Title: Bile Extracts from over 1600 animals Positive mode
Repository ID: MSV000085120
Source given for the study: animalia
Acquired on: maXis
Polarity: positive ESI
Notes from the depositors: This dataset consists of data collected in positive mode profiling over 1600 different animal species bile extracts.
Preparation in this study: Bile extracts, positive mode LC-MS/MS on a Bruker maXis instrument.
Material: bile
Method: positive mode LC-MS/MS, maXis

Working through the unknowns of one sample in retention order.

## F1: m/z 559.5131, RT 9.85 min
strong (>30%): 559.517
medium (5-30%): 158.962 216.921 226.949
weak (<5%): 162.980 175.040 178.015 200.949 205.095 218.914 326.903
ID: Reads as inorganic or metal-containing ion.

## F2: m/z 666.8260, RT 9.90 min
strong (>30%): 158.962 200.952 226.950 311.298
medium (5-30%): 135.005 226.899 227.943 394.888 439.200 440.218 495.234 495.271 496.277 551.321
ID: Reads as inorganic or metal-containing ion. This scan alone may not settle the call.

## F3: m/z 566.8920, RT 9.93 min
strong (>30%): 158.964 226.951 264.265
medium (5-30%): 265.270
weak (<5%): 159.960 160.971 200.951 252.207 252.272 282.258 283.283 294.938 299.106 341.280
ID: Probably not a sample metabolite as such: salt cluster ion, C8O8F12Na5+.

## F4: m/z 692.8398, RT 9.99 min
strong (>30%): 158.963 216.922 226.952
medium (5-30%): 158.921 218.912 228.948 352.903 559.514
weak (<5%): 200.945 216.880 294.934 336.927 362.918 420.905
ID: Reads as inorganic or metal-containing ion.

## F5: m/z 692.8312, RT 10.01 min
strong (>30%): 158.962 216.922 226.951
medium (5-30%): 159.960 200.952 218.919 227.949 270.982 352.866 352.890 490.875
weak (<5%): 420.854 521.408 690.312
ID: Reads as inorganic or metal-containing ion.

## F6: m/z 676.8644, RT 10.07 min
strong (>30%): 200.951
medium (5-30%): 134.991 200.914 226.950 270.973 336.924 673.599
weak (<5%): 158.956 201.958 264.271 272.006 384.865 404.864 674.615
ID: Reads as inorganic or metal-containing ion.

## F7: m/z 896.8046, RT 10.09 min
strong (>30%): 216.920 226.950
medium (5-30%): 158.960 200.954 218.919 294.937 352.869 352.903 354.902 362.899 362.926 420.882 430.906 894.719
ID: Probably not a sample metabolite as such: salt cluster ion, C11H13N2O26Na10K2+.

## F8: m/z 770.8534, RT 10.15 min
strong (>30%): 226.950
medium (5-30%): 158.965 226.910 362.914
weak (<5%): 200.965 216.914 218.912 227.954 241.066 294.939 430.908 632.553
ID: Probably not a sample metabolite as such: salt cluster ion, C11H7O18F6Na10+.

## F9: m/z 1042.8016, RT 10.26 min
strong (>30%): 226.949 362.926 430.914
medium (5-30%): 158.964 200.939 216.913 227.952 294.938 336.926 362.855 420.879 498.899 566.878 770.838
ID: Probably not a sample metabolite as such: salt cluster ion, C15H13O28F3Na15+.

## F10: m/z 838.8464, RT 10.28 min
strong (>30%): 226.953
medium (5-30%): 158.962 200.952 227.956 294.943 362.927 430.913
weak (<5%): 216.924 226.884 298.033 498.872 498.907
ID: Probably not a sample metabolite as such: salt cluster ion, C12H8O20F6Na11+.

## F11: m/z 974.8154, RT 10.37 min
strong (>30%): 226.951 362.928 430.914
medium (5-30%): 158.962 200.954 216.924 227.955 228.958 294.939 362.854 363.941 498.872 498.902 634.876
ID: Probably not a sample metabolite as such: salt cluster ion, C14H14O28Na15+.

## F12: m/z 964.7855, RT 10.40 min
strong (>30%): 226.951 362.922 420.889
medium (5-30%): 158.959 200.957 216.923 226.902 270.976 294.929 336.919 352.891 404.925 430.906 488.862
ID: Probably not a sample metabolite as such: salt cluster ion, C13H13O26ClNa15+.

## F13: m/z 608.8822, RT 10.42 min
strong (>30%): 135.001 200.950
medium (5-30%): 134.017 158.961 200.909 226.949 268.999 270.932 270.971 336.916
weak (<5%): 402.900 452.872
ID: Reads as inorganic or metal-containing ion.

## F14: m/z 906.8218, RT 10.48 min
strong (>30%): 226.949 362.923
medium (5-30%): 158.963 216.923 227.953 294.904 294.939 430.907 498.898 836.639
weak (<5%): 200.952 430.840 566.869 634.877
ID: Probably not a sample metabolite as such: salt cluster ion, C13H13O26Na14+.

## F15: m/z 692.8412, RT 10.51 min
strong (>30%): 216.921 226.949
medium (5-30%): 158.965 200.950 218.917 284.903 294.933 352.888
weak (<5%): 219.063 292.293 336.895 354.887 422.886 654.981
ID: Reads as inorganic or metal-containing ion.

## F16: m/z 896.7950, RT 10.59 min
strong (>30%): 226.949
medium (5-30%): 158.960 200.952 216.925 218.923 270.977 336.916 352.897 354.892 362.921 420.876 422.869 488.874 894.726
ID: Probably not a sample metabolite as such: salt cluster ion, C11H13N2O26Na10K2+.

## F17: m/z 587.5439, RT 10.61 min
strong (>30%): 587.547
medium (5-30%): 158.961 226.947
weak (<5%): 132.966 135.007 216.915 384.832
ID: Reads as inorganic or metal-containing ion.

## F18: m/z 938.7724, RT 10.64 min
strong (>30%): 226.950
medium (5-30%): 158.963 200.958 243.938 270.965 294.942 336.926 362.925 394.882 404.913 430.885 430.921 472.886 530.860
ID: Probably not a sample metabolite as such: salt cluster ion, C10H17O27P2Na10K2+. This scan alone may not settle the call.

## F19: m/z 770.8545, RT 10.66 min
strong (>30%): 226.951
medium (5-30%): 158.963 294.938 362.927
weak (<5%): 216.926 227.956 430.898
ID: Probably not a sample metabolite as such: salt cluster ion, C11H7O18F6Na10+.

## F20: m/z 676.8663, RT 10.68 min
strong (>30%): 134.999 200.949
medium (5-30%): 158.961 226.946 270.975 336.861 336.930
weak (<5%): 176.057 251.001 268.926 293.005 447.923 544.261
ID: Reads as inorganic or metal-containing ion.

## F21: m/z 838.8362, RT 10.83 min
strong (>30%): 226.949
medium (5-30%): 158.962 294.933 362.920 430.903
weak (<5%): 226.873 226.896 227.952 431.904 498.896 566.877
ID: Probably not a sample metabolite as such: salt cluster ion, C12H8O20F6Na11+.

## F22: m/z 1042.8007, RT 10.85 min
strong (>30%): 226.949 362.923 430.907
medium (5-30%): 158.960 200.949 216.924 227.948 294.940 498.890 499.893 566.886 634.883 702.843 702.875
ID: Ion formula probably C64H109NNaO8+. This ion alone may not settle the call. Much of the strong signal is not assigned to this ion.

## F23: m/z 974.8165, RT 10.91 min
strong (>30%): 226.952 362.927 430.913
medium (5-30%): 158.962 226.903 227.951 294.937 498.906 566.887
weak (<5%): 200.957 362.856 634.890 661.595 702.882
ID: Probably not a sample metabolite as such: salt cluster ion, C14H14O28Na15+.

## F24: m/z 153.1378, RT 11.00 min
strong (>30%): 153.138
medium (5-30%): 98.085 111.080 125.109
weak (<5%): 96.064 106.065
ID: Ion formula C9H17N2+; adduct and structure open.

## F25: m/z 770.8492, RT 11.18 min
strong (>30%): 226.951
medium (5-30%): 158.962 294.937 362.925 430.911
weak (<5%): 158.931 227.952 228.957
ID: Probably not a sample metabolite as such: salt cluster ion, C11H7O18F6Na10+. This scan alone may not settle the call.

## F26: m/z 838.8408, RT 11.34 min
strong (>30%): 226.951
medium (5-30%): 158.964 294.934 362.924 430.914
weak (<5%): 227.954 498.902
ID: Probably not a sample metabolite as such: salt cluster ion, C12H8O20F6Na11+.

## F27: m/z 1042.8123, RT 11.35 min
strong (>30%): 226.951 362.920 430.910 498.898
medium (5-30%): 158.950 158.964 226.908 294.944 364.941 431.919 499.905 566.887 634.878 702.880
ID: Probably not a sample metabolite as such: salt cluster ion, C15H13O28F3Na15+.

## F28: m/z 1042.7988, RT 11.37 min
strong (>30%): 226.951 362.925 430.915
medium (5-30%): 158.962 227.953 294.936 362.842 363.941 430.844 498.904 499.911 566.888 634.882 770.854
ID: Probably not a sample metabolite as such: salt cluster ion, C15H13O28F3Na15+. This scan alone may not settle the call.

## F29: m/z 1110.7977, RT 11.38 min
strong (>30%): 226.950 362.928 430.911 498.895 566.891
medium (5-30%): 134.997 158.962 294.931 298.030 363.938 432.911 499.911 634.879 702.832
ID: Probably not a sample metabolite as such: salt cluster ion, C16H12O28F6Na15+.
